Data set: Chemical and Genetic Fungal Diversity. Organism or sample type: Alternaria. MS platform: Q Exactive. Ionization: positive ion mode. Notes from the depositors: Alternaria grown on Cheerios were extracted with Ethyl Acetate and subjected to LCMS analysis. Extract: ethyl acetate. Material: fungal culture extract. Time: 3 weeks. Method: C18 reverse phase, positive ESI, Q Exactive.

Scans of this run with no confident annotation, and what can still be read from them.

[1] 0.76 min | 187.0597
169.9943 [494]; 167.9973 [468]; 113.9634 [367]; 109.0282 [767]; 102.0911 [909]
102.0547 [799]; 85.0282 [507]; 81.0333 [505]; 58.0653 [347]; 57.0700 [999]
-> Likely formula C8H10O5 ([M+H]+, ion C8H11O5+). Some main peaks are unassigned, so the spectrum may be mixed.

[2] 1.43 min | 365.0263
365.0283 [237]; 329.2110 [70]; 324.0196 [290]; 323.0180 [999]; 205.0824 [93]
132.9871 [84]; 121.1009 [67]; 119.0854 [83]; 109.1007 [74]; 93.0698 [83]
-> Ion formula probably C14H14KO9+. Another ion of the same compound would help confirm this.

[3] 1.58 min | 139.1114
139.1115 [482] <C9H15O+ (precursor)>; 121.0282 [175]; 116.9658 [449]; 111.0438 [999]; 97.0646 [296] <C6H9O+ (loss of C3H6)>
93.0697 [138] <C7H9+ (loss of C2H6O)>; 83.0489 [972] <C5H7O+ (loss of C4H8)>; 67.0542 [168] <C5H7+ (loss of C4H8O)>; 65.0386 [102] <C5H5+ (loss of C4H10O)>; 55.0544 [150] <C4H7+ (loss of C5H8O)>
-> Ion formula C9H15O+; adduct and structure open. Estimated probability 1.00.

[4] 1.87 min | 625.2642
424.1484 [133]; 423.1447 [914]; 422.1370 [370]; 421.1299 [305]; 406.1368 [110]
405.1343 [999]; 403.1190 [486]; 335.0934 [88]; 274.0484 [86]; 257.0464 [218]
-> Candidate ion formulas, none certain: C35H37N4O7+, score 0.09. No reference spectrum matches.

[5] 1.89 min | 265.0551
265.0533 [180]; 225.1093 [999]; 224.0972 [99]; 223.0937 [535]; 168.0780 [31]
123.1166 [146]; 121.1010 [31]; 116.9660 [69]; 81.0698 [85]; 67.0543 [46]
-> No formula scored well. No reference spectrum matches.

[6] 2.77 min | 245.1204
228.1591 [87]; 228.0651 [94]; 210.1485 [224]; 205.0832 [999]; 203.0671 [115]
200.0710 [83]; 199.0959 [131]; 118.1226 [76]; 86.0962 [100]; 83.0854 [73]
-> Low-mass fragments fit 83.0854 C6H11+. No formula scored well. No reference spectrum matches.

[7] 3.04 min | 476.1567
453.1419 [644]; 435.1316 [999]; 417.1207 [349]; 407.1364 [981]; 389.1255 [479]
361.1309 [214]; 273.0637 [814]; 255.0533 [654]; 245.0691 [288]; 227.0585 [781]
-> Candidate ion formulas, none certain: C20H30NO10S+, score 0.24. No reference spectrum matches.

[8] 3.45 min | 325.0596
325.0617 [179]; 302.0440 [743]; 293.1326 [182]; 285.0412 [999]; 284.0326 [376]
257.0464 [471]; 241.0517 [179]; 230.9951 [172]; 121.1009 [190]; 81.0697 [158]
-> Reads as iron adduct ion (FeC13H19NO5+). Estimated probability 0.67.

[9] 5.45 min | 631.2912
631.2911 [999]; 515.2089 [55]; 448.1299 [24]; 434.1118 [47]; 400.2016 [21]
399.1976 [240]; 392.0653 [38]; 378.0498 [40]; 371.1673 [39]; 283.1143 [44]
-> No formula scored well. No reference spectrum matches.

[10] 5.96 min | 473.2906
473.2870 [507] <C28H41O6+ (precursor)>; 455.2786 [412] <C28H39O5+ (loss of H2O)>; 409.2713 [458]; 383.2576 [474] <C25H35O3+ (loss of C3H6O3)>; 187.0749 [411] <C12H11O2+>
159.0802 [392] <C11H11O+>; 125.0959 [609] <C8H13O+>; 109.1010 [382] <C8H13+>; 95.0854 [410] <C7H11+>; 59.0606 [999]
-> Ion formula probably C28H41O6+. This scan alone may not settle the call. Estimated probability 0.86.

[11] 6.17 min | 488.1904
448.1279 [140]; 429.2990 [89]; 392.0656 [207]; 295.0633 [65]; 294.0601 [939] <C13H12NO7+ (loss of C12H18O2)>
287.2000 [126] <C19H27O2+>; 277.0528 [77]; 276.0496 [999] <C13H10NO6+>; 246.0391 [73] <C12H8NO5+>; 135.0802 [65] <C9H11O+>
-> Ion formula probably C25H30NO9+. Estimated probability 0.58.

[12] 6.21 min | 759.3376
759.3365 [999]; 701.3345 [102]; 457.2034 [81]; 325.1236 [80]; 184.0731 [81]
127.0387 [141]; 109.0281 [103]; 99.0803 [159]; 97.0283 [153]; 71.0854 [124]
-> Low-mass fragments fit 127.0387 C6H7O3+, 109.0281 C6H5O2+, 99.0803 C6H11O+, 97.0283 C5H5O2+, 71.0854 C5H11+. No formula scored well. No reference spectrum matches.

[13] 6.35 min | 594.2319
401.1045 [41]; 400.1016 [422] <C20H18NO8+ (loss of C12H18O2)>; 383.0945 [103]; 382.0911 [999] <C20H16NO7+>; 107.0489 [743] <C7H7O+>
-> Ion formula probably C32H36NO10+. Another ion of the same compound would help confirm this. Estimated probability 0.53.

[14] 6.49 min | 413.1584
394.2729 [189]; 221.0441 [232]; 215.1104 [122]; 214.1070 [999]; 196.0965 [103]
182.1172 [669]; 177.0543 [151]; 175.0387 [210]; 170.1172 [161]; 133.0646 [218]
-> Low-mass fragments fit 170.1172 C9H16NO2+. No formula scored well. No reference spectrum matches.

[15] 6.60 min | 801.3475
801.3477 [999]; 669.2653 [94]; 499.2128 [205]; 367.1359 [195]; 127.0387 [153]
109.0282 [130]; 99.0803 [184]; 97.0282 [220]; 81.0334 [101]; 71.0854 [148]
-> Low-mass fragments fit 127.0387 C6H7O3+, 109.0282 C6H5O2+, 99.0803 C6H11O+, 97.0282 C5H5O2+, 81.0334 C5H5O+, 71.0854 C5H11+. No formula scored well. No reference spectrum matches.

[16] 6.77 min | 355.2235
355.2234 [999] <C21H32NaO3+ (precursor)>; 338.1017 [94]; 320.0539 [50]; 308.8989 [43]; 253.9982 [34]
119.0853 [257] <C9H11+>; 113.0595 [75] <C6H9O2+>; 107.0489 [50] <C7H7O+>; 85.0646 [80] <C5H9O+>; 81.0698 [35] <C6H9+>
-> Likely formula C21H32O3 ([M+Na]+, ion C21H32NaO3+). Estimated probability 0.87.

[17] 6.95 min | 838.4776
285.1327 [143] <C14H21O6+>; 243.1224 [152] <C12H19O5+>; 127.0387 [306] <C6H7O3+>; 115.0752 [181] <C6H11O2+>; 109.0282 [313] <C6H5O2+>
100.0836 [135]; 99.0802 [999] <C6H11O+>; 97.0646 [130] <C6H9O+>; 97.0283 [121] <C5H5O2+>; 71.0854 [460] <C5H11+>
-> Likely formula C40H68O17 ([M+NH4]+, ion C40H72NO17+). Estimated probability 0.86.

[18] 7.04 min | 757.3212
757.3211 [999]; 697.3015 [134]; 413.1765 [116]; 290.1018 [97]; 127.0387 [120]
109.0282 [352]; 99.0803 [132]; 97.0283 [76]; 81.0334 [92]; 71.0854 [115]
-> Precursor loses C2H4O2 to 697.3015. Low-mass fragments fit 127.0387 C6H7O3+, 109.0282 C6H5O2+, 99.0803 C6H11O+, 97.0283 C5H5O2+, 81.0334 C5H5O+, 71.0854 C5H11+. No formula scored well. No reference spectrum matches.

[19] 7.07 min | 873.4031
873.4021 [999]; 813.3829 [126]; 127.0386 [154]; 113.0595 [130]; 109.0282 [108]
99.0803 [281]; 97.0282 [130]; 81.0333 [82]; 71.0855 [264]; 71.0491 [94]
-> Precursor loses C2H4O2 to 813.3829. Low-mass fragments fit 127.0386 C6H7O3+, 113.0595 C6H9O2+, 109.0282 C6H5O2+, 99.0803 C6H11O+, 97.0282 C5H5O2+, 81.0333 C5H5O+, 71.0855 C5H11+, 71.0491 C4H7O+. No formula scored well. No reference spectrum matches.

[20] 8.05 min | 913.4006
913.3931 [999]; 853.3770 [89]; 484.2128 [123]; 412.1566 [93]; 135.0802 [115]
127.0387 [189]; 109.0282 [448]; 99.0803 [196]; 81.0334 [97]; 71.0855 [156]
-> Low-mass fragments fit 135.0802 C9H11O+, 127.0387 C6H7O3+, 109.0282 C6H5O2+, 99.0803 C6H11O+, 81.0334 C5H5O+, 71.0855 C5H11+. No formula scored well. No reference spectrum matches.

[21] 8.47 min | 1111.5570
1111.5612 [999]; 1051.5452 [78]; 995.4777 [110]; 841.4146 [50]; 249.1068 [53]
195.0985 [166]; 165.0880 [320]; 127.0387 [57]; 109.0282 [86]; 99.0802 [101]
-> Low-mass fragments fit 127.0387 C6H7O3+, 109.0282 C6H5O2+, 99.0802 C6H11O+. No formula scored well. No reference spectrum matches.

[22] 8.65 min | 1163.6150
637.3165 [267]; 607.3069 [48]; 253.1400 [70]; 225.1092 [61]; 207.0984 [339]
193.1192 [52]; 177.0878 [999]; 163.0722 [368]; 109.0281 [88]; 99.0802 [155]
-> Low-mass fragments fit 109.0281 C6H5O2+, 99.0802 C6H11O+. No formula scored well. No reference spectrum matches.

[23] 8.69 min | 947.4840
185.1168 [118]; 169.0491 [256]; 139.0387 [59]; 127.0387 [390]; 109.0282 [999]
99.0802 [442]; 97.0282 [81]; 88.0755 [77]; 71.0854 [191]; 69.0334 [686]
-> Low-mass fragments fit 169.0491 C8H9O4+, 139.0387 C7H7O3+, 127.0387 C6H7O3+, 109.0282 C6H5O2+, 99.0802 C6H11O+, 97.0282 C5H5O2+, 88.0755 C4H10NO+, 71.0854 C5H11+, 69.0334 C4H5O+. No formula scored well. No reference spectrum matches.

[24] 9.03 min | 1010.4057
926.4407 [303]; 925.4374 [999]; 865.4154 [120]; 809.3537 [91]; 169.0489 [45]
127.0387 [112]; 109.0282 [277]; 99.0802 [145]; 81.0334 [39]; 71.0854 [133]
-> Low-mass fragments fit 127.0387 C6H7O3+, 109.0282 C6H5O2+, 99.0802 C6H11O+, 71.0854 C5H11+. No formula scored well. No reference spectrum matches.

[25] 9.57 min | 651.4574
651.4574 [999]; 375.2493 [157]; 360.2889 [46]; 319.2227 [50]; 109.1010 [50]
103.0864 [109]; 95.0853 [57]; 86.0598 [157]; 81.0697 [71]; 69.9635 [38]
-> Low-mass fragments fit 109.1010 C8H13+, 103.0864 C4H11N2O+, 95.0853 C7H11+, 86.0598 C4H8NO+, 81.0697 C6H9+. Candidate ion formulas, none certain: C36H63N2O8+, score 0.25. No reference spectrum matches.

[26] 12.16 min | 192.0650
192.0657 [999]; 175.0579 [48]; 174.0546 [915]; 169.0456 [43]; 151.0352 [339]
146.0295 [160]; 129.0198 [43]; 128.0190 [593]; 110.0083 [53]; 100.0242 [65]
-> Ion formula C10H10NO3+; adduct and structure open.

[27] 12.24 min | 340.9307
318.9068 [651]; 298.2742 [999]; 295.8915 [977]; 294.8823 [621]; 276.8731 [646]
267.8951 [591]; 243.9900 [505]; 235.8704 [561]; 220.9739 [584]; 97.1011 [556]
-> Low-mass fragments fit 97.1011 C7H13+. No formula scored well. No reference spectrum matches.
